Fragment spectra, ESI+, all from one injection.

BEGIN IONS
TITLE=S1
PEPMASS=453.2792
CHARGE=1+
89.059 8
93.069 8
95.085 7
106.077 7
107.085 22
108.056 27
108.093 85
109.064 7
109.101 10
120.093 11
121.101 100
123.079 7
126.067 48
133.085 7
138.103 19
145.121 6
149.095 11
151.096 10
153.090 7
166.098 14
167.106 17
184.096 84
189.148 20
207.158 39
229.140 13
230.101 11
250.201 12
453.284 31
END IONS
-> Losses from the precursor: C8H13NO5 to 250.201. Low-mass fragments fit 153.090 C9H13O2+, 151.096 C6H15O4+, 149.095 C10H13O+, 133.085 C6H13O3+, 121.101 C9H13+, 109.101 C8H13+, 109.064 C7H9O+, 107.085 C8H11+, 95.085 C7H11+, 93.069 C7H9+, 89.059 C4H9O2+. Tentative formulas, best first: C20H41N2O9+ (96% of fragment height). RT = 525 s

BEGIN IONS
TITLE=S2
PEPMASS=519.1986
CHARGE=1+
93.057 6
106.065 78 C7H8N+
108.080 100 C7H10N+
111.080 3
121.040 3
121.101 4 C9H13+
123.080 4 C8H11O+
132.044 66
151.075 4
161.132 3
162.052 14 C7H7F3N+
163.073 3
189.089 3
225.102 6
229.140 5
291.158 3
293.088 12 C15H12F3N2O+
299.182 6
332.174 6 C21H22N3O+
333.204 4
335.221 3
358.153 20 C22H20N3O2+
361.888 3
386.146 6
412.125 33
459.183 4
479.185 4
487.303 3
END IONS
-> Likely formula C29H25F3N4O2 ([M+H]+, ion C29H26F3N4O2+). RT = 570 s

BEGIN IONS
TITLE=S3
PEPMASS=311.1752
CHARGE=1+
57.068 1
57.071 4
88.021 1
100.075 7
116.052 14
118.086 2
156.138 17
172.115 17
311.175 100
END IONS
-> Low-mass fragments fit 156.138 C9H18NO+, 118.086 C5H12NO2+, 100.075 C5H10NO+. RT = 557 s

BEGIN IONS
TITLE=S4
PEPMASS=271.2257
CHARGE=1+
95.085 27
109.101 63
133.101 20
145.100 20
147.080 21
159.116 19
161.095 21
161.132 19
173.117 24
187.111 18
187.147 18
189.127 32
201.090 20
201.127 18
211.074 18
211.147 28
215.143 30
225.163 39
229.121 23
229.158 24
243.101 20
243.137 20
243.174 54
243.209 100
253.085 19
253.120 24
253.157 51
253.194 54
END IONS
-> Ion formula probably C16H31O3+. This scan alone may not settle the call. RT = 564 s

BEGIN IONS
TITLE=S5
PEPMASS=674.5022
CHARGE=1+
57.034 3
59.047 16
59.050 64 C3H7O+
87.044 4
99.068 3
99.080 3
101.096 5 C6H13O+
115.075 8 C6H11O2+
117.090 100 C6H13O2+
135.101 3
157.122 4 C9H17O2+
175.132 29 C9H19O3+
233.174 6 C12H25O4+
END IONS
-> [M+NH4]+ of C33H68O12, probably PPG (11), CC(O)COC(C)COC(C)COC(C)COC(C)COC(C)COC(C)COC(C)COC(C)COC(C)COC(C)CO. RT = 523 s.
Chance of each structure for C33H68O12 [M+NH4]+: PPG (11), CC(O)COC(C)COC(C)COC(C)COC(C)COC(C)COC(C)COC(C)COC(C)COC(C)COC(C)CO 0.88 | other 0.12

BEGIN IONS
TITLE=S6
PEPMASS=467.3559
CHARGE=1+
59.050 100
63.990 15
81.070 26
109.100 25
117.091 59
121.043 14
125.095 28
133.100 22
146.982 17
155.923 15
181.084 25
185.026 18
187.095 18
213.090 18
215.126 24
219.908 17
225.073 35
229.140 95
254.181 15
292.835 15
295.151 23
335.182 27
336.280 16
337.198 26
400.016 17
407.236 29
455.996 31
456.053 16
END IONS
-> Ion formula probably C24H51O8+. This ion alone may not settle the call. RT = 537 s

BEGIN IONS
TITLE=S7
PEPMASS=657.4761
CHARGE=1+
57.034 7 C3H5O+
59.047 20
59.050 96 C3H7O+
94.113 4
97.064 4
99.080 9 C6H11O+
101.096 4 C6H13O+
107.885 3
115.074 18 C6H11O2+
117.090 100 C6H13O2+
166.888 4
175.132 17 C9H19O3+
196.097 4
211.850 4
229.140 11
236.844 4
254.300 4
263.004 4
276.861 4
313.195 4 C24H25+
428.673 4
463.207 4
481.677 4
628.370 4
END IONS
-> [M+H]+ of C33H68O12, probably PPG (11), CC(O)COC(C)COC(C)COC(C)COC(C)COC(C)COC(C)COC(C)COC(C)COC(C)COC(C)CO. RT = 525 s.
Chance of each structure for C33H68O12 [M+H]+: PPG (11), CC(O)COC(C)COC(C)COC(C)COC(C)COC(C)COC(C)COC(C)COC(C)COC(C)COC(C)CO 0.86 | other 0.14

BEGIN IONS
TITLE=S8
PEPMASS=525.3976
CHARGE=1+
59.049 100 C3H7O+
81.069 9 C6H9+
95.085 9 C7H11+
99.079 10 C6H11O+
101.096 16 C6H13O+
105.069 8 C8H9+
107.084 7 C8H11+
109.101 20 C8H13+
115.074 9 C6H11O2+
117.090 56 C6H13O2+
121.100 10 C9H13+
123.041 9
125.095 12 C8H13O+
135.115 8 C10H15+
137.095 7 C9H13O+
143.069 8 C7H11O3+
147.116 11 C11H15+
153.090 8 C9H13O2+
163.073 7
165.089 9 C10H13O2+
175.132 8 C9H19O3+
195.098 12
209.077 7
229.140 19
293.171 7
339.175 17
339.214 9
465.281 19
END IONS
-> Ion formula probably C27H57O9+. Class: Organooxygen compounds. RT = 561 s.
Chance of each structure for C27H56O9 [M+H]+: CCCOC(C)COC(C)COC(C)COC(C)COC(C)COC(C)COC(C)COC(C)CO 0.21 | CCOC(C)COC(C)COC(C)COC(C)COC(C)COC(C)COC(C)COC(C)COC 0.04 | other 0.75

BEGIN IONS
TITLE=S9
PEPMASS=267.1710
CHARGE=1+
81.069 5 C6H9+
95.085 7 C7H11+
98.984 100 H4O4P+
99.080 4
107.085 4 C8H11+
109.100 9 C8H13+
116.994 10
121.100 5 C9H13+
123.080 4
123.116 5 C9H15+
133.101 5 C10H13+
135.116 4
137.096 5 C9H13O+
147.116 5 C11H15+
151.111 4 C10H15O+
155.046 4
155.070 6
189.164 4
207.174 4
221.189 4
225.127 10
231.173 4
239.106 6
239.141 5
249.131 5
249.184 23
249.219 5
267.174 44 C12H28O4P+ (precursor)
END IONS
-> [M+H]+ of C12H27O4P, probably Tributyl phosphate, CCCCOP(=O)(OCCCC)OCCCC. RT = 553 s.
Chance of each structure for C12H27O4P [M+H]+: Tributyl phosphate, CCCCOP(=O)(OCCCC)OCCCC 0.80 | other 0.20

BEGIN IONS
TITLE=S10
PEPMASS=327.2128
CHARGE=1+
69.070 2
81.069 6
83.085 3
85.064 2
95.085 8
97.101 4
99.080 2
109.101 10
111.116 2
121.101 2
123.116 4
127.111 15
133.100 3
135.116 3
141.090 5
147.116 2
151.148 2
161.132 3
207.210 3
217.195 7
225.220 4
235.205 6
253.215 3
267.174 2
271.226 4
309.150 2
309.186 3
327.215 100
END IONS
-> Low-mass fragments fit 161.132 C12H17+, 151.148 C11H19+, 147.116 C11H15+, 135.116 C10H15+, 133.100 C10H13+, 127.111 C8H15O+, 123.116 C9H15+, 121.101 C9H13+, 111.116 C8H15+, 109.101 C8H13+, 99.080 C6H11O+, 97.101 C7H13+, 95.085 C7H11+, 85.064 C5H9O+, 83.085 C6H11+, 81.069 C6H9+. Tentative formulas, best first: C16H32NaO5+ (86% of fragment height). RT = 545 s

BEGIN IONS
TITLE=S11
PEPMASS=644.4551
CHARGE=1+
59.049 26 C3H7O+
87.043 100 C4H7O2+
101.095 2
115.075 4
117.090 24 C6H13O2+
145.085 4
175.132 6 C9H19O3+
233.173 2
END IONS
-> Likely formula C31H62O12 ([M+NH4]+, ion C31H66NO12+). RT = 546 s

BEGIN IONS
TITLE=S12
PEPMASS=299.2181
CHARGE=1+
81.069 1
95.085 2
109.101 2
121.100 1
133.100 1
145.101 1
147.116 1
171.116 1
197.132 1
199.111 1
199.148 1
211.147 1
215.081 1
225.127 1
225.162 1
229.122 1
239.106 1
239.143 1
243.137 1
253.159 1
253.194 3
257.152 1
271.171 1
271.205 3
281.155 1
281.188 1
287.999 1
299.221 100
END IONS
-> Low-mass fragments fit 95.085 C7H11+, 81.069 C6H9+. RT = 556 s

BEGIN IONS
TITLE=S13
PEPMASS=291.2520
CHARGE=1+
69.070 11 C5H9+
71.085 22 C5H11+
85.101 24 C6H13+
89.059 100
95.085 17 C7H11+
107.085 11 C8H11+
109.101 32 C8H13+
119.085 14 C9H11+
121.101 16 C9H13+
123.080 12 C8H11O+
123.116 18 C9H15+
133.085 19
133.101 12 C10H13+
135.116 22 C10H15+
147.116 12 C11H15+
149.132 13 C11H17+
151.096 35 C6H15O4+
161.132 12
163.111 11
245.190 22
245.225 13
255.210 21
263.104 11
263.144 13
263.236 13
271.017 13
273.185 42
273.220 51
END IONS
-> Ion formula probably C16H35O4+. RT = 568 s.
Chance of each structure for C16H34O4 [M+H]+: 2-[2-(2-decoxyethoxy)ethoxy]ethanol, CCCCCCCCCCOCCOCCOCCO 0.30 | 2-[2-[2-(3-methylnonoxy)ethoxy]ethoxy]ethanol, CCCCCCC(C)CCOCCOCCOCCO 0.05 | 2-[2-[2-(7-methylnonoxy)ethoxy]ethoxy]ethanol, CCC(C)CCCCCCOCCOCCOCCO 0.05 | 2-[2-[2-(4-methylnonoxy)ethoxy]ethoxy]ethanol, CCCCCC(C)CCCOCCOCCOCCO 0.03 | 2-[2-[2-(6-methylnonoxy)ethoxy]ethoxy]ethanol, CCCC(C)CCCCCOCCOCCOCCO 0.03 | other 0.54

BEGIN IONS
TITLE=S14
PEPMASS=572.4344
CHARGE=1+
50.050 5
53.064 6
59.049 81 C3H7O+
62.078 6
64.000 6
73.064 48 C4H9O+
87.080 100 C5H11O+
89.059 7 C4H9O2+
96.869 7
101.059 6 C5H9O2+
101.095 22 C6H13O+
103.075 61 C5H11O2+
105.123 5
115.075 7 C6H11O2+
117.090 52 C6H13O2+
131.106 62 C7H15O2+
145.121 50 C8H17O2+
161.116 16 C8H17O3+
168.011 6
172.009 6
177.215 6
189.146 6
289.866 7
327.125 6
526.612 7
END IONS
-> Likely formula C28H58O10 ([M+NH4]+, ion C28H62NO10+). Class: Organooxygen compounds. RT = 530 s

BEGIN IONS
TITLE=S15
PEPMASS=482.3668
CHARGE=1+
57.034 3
59.049 100 C3H7O+
75.043 2
81.069 3
83.085 17 C6H11+
87.080 4
97.064 12 C6H9O+
99.080 4
101.059 3
101.095 77 C6H13O+
115.075 81 C6H11O2+
117.090 92 C6H13O2+
135.100 5 C6H15O3+
157.121 2
159.137 31 C9H19O2+
173.116 3
175.132 9 C9H19O3+
217.178 4 C12H25O3+
229.140 23
230.144 7
231.157 3
233.173 10 C12H25O4+
279.155 3
479.994 3
END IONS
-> Ion formula probably C24H52NO8+. RT = 549 s

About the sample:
Source given for the study: environmental samples
MS platform: LTQ Orbitrap Elite
Sample: material: sea spray aerosol on filter
Study: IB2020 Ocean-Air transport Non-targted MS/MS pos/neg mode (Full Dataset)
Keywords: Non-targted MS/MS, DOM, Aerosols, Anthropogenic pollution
